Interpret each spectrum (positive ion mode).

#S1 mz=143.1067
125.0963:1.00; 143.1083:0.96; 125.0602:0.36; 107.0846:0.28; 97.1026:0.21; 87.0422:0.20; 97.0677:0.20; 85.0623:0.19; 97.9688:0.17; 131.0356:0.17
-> Mass differences fit H2O to 125.0963, 2 H2O to 107.0846. Elutes at 2.8 min.

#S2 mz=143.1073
143.1059:1.00 C8H15O2+ precursor; 125.0967:0.91 C8H13O+; 97.1008:0.33 C7H13+; 126.0985:0.29; 107.0864:0.27 C8H11+; 97.0707:0.16; 108.0297:0.13; 83.0886:0.13; 96.0890:0.11; 102.0322:0.10
-> Likely formula C8H14O2 ([M+H]+, ion C8H15O2+). A better scan would help confirm this. (p = 0.77). Elutes at 2.8 min.
Structure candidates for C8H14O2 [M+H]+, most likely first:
  CCCC1CCCC(=O)O1, p=0.21
  2,4-dimethyl-5-oxohexanal, CC(=O)C(C)CC(C)C=O, p=0.11
  Cyclohexylacetic acid, O=C(O)CC1CCCCC1, p=0.08
  gamma-Octanolactone, CCCCC1CCC(=O)O1, p=0.06
  not listed, p=0.54

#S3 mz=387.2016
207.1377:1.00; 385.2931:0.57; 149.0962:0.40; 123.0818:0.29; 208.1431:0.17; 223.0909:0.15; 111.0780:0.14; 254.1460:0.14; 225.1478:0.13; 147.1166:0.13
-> Likely formula C19H30O8 ([M+H]+, ion C19H31O8+). Elutes at 2.7 min.

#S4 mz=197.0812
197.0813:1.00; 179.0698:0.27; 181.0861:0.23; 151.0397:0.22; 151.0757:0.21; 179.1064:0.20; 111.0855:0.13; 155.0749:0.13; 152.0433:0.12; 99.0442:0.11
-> Likely formula C10H12O4 ([M+H]+, ion C10H13O4+). Elutes at 2.7 min.

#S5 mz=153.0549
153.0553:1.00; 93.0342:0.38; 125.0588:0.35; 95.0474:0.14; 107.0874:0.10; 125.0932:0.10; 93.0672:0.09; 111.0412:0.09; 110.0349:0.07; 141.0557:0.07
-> Likely formula C8H8O3 ([M+H]+, ion C8H9O3+). Elutes at 2.9 min.

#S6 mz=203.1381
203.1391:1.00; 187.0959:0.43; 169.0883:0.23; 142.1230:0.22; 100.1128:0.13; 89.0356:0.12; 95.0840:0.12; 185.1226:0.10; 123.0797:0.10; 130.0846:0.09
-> Tentative composition C9H19N2O3+. A better scan would help confirm this. Elutes at 2.8 min.

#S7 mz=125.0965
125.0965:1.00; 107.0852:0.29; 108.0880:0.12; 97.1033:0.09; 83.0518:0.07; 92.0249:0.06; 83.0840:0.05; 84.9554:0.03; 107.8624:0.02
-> Composition C8H13O+; not identified further. A better scan would help confirm this. Elutes at 2.9 min.

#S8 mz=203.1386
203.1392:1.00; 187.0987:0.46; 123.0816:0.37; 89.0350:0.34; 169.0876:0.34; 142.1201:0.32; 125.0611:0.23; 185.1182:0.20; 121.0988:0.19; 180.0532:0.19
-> Tentative composition C9H19N2O3+. A better scan would help confirm this. Much of the strong signal is not assigned to this ion. Elutes at 2.8 min.

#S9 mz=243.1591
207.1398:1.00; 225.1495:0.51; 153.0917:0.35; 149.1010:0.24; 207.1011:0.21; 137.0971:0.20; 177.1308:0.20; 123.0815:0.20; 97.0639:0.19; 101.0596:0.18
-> Tentative composition C13H23O4+. A better scan would help confirm this. Elutes at 2.8 min.

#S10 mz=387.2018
207.1388:1.00 C13H19O2+; 123.0812:0.25 C8H11O+; 225.1466:0.22; 161.1312:0.21; 208.1421:0.20; 189.1310:0.18; 137.0972:0.13 C9H13O+; 149.0954:0.12 C10H13O+; 203.1400:0.11; 113.0575:0.11
-> Likely formula C19H30O8 ([M+H]+, ion C19H31O8+). (p = 0.81). Elutes at 2.8 min.

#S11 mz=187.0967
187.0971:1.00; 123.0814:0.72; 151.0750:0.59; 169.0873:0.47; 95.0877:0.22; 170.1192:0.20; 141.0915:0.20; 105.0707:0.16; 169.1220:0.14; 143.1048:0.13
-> Composition C9H15O4+; not identified further. Elutes at 2.8 min.

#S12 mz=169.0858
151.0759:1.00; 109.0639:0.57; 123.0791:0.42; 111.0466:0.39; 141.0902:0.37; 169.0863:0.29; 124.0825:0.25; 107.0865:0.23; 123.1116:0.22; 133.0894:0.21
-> Composition C9H13O3+; not identified further. May be an in-source fragment. Elutes at 2.7 min.

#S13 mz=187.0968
123.0809:1.00 C8H11O+; 187.0970:0.79 C9H15O4+ precursor; 169.0849:0.42 C9H13O3+; 151.0744:0.26 C9H11O2+; 95.0865:0.24 C7H11+; 127.0745:0.19 C7H11O2+; 153.0926:0.19; 141.0901:0.16 C8H13O2+; 81.0668:0.12; 93.0704:0.11 C7H9+
-> Likely formula C9H14O4 ([M+H]+, ion C9H15O4+). (p = 0.82). Elutes at 2.9 min.

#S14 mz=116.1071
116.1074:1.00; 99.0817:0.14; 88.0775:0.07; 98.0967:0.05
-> Composition C6H14NO+; not identified further. A better scan would help confirm this. Elutes at 2.8 min.

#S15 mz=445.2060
265.1435:1.00 C15H21O4+; 247.1336:0.27 C15H19O3+; 266.1480:0.20; 193.0867:0.20 C11H13O3+; 215.1361:0.09; 217.1204:0.09; 207.0663:0.08 C11H11O4+; 175.0742:0.07 C11H11O2+; 203.1387:0.06; 247.0769:0.06
-> Likely formula C21H32O10 ([M+H]+, ion C21H33O10+). (p = 0.79). Elutes at 2.7 min.
Structure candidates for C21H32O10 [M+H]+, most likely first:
  dihydrophaseic acid 4-O-glucoside, CC(C=CC1(O)C2(C)COC1(C)CC(OC1OC(CO)C(O)C(O)C1O)C2)=CC(=O)O, p=0.21
  not listed, p=0.79

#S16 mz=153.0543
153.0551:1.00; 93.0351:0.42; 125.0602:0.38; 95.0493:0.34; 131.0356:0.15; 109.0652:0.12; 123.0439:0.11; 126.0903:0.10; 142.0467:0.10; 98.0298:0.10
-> Composition C8H9O3+; not identified further. May be an in-source fragment. Elutes at 2.7 min.

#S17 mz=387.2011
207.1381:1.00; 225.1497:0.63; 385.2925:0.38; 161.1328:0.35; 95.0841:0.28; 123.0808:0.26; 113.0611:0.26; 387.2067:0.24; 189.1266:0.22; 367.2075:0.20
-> Likely formula C19H30O8 ([M+H]+, ion C19H31O8+). Elutes at 2.7 min.

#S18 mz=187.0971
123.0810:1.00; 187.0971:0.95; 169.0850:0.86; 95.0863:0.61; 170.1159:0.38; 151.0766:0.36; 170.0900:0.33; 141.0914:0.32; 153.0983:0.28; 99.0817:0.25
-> Composition C9H15O4+; not identified further. Elutes at 2.9 min.

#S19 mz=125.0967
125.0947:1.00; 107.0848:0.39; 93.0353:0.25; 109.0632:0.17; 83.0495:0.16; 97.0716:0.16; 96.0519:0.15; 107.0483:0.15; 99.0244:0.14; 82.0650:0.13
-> Likely formula C8H12O ([M+H]+, ion C8H13O+). Elutes at 2.7 min.

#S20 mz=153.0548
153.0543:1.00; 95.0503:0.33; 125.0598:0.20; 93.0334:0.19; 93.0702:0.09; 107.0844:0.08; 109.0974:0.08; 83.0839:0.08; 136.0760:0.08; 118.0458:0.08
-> Likely formula C8H8O3 ([M+H]+, ion C8H9O3+). Elutes at 2.9 min.

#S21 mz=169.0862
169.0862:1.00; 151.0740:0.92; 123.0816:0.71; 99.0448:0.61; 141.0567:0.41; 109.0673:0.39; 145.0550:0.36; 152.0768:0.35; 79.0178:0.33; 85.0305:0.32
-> Composition C9H13O3+; not identified further. May be an in-source fragment. Much of the strong signal is not assigned to this ion. Elutes at 2.7 min.

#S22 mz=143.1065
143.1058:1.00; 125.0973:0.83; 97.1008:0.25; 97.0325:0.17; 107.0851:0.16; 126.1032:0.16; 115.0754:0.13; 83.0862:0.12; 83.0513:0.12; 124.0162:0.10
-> Composition C8H15O2+; not identified further. A better scan would help confirm this. Elutes at 2.8 min.

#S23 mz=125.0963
125.0957:1.00 C8H13O+ precursor; 107.0854:0.18 C8H11+; 83.0495:0.14 C5H7O+; 83.0912:0.08; 97.1000:0.08; 77.0370:0.07; 85.0635:0.07
-> Likely formula C8H12O ([M+H]+, ion C8H13O+). A better scan would help confirm this. (p = 0.81). Elutes at 2.8 min.
Structure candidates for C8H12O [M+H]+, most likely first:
  2,3-Dimethyl-2-cyclohexen-1-one, CC1=C(C)C(=O)CCC1, p=0.16
  4-ethyl-4-methylcyclopent-2-en-1-one, CCC1(C)C=CC(=O)C1, p=0.12
  4-propan-2-ylcyclopent-2-en-1-one, CC(C)C1C=CC(=O)C1, p=0.11
  3-Propylcyclopent-2-en-1-one, CCCC1=CC(=O)CC1, p=0.03
  not listed, p=0.58

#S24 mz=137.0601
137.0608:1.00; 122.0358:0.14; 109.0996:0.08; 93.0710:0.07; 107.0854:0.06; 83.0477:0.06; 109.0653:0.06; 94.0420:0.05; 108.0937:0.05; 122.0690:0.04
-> Composition C8H9O2+; not identified further. Elutes at 2.7 min.

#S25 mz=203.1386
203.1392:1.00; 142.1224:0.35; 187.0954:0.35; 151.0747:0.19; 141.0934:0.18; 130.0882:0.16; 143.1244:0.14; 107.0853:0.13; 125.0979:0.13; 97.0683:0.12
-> Tentative composition C9H19N2O3+. A better scan would help confirm this. Elutes at 2.7 min.

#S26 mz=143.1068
143.1069:1.00 C8H15O2+ precursor; 125.0962:0.72 C8H13O+; 126.0993:0.20; 97.1003:0.20 C7H13+; 107.0859:0.18 C8H11+; 96.0889:0.13; 83.0850:0.11 C6H11+; 112.0481:0.08; 124.0804:0.08; 101.0585:0.06
-> Likely formula C8H14O2 ([M+H]+, ion C8H15O2+). Class: Lactones. A better scan would help confirm this. (p = 0.92). Elutes at 2.9 min.
Structure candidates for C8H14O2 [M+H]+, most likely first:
  CCCC1CCCC(=O)O1, p=0.34
  gamma-Octanolactone, CCCCC1CCC(=O)O1, p=0.11
  not listed, p=0.55

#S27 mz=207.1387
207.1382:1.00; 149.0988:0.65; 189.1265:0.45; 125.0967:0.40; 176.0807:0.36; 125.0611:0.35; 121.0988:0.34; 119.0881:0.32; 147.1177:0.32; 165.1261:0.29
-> Composition C13H19O2+; not identified further. Much of the strong signal is not assigned to this ion. Elutes at 2.8 min.

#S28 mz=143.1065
125.0966:1.00 C8H13O+; 143.1078:0.99 C8H15O2+ precursor; 97.1014:0.47 C7H13+; 126.0988:0.35; 107.0837:0.20; 115.0753:0.16 C6H11O2+; 133.0687:0.15; 75.0417:0.14; 98.1046:0.14; 85.0653:0.13 C5H9O+
-> Likely formula C8H14O2 ([M+H]+, ion C8H15O2+). A better scan would help confirm this. (p = 0.92). Elutes at 2.9 min.
Structure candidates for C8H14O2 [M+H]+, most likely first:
  gamma-Octanolactone, CCCCC1CCC(=O)O1, p=0.09
  3,6-Octanedione, CCC(=O)CCC(=O)CC, p=0.04
  6-methylheptane-2,5-dione, CC(=O)CCC(=O)C(C)C, p=0.03
  3-methylheptane-2,6-dione, CC(=O)CCC(C)C(C)=O, p=0.03
  2,5-Octanedione, CCCC(=O)CCC(C)=O, p=0.03
  not listed, p=0.78

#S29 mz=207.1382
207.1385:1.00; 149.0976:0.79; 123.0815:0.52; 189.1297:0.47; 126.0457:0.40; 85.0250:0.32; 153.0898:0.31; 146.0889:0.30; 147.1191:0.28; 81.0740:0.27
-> Likely formula C13H18O2 ([M+H]+, ion C13H19O2+). Much of the strong signal is not assigned to this ion. Elutes at 2.8 min.

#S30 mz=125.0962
125.0955:1.00 C8H13O+ precursor; 107.0855:0.16 C8H11+; 97.1008:0.15 C7H13+; 105.0719:0.09; 109.0258:0.06; 89.0588:0.06; 83.0495:0.05 C5H7O+; 81.0703:0.05 C6H9+; 79.0514:0.05; 80.0550:0.02
-> Likely formula C8H12O ([M+H]+, ion C8H13O+). (p = 0.86). Elutes at 2.9 min.
Structure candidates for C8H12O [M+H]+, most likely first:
  2,3-Dimethyl-2-cyclohexen-1-one, CC1=C(C)C(=O)CCC1, p=0.08
  2E,7-Octadienal, C=CCCCC=CC=O, p=0.07
  5-methylidenehept-3-en-2-one, C=C(C=CC(C)=O)CC, p=0.06
  octa-3,7-dien-2-one, C=CCCC=CC(C)=O, p=0.05
  not listed, p=0.74

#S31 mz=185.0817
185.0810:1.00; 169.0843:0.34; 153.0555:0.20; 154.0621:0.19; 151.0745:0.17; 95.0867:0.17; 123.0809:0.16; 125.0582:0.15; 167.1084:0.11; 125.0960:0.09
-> Composition C9H13O4+; not identified further. A better scan would help confirm this. Elutes at 2.8 min.

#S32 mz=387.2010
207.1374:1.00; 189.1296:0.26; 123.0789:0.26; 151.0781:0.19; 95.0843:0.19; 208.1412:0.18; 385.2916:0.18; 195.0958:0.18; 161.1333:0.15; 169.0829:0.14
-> Composition C19H31O8+; not identified further. A better scan would help confirm this. Elutes at 2.7 min.

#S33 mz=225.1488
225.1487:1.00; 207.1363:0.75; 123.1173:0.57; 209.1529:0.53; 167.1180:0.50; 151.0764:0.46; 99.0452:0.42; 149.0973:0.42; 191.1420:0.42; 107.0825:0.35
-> Composition C13H21O3+; not identified further. A better scan would help confirm this. Elutes at 2.7 min.

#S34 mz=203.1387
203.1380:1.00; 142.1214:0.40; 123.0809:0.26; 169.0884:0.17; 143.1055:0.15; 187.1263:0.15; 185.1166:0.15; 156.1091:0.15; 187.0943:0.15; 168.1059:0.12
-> Tentative composition C9H19N2O3+. Elutes at 2.9 min.

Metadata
Listed for the study as a whole: Homo sapiens, environmental samples
Acquired on: maXis
Preparation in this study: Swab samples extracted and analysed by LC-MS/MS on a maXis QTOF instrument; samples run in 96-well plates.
Study design: Untargeted MS/MS of swabs from human skin (hand) and from surfaces in their homes (walls and floors of living room, bedroom, kitchen, bathroom) in Amazon cities. The design allows comparing body skin with house surfaces and surfaces between rooms and cities.
Material: house floor surface
Study: Amazon skin and environmental samples
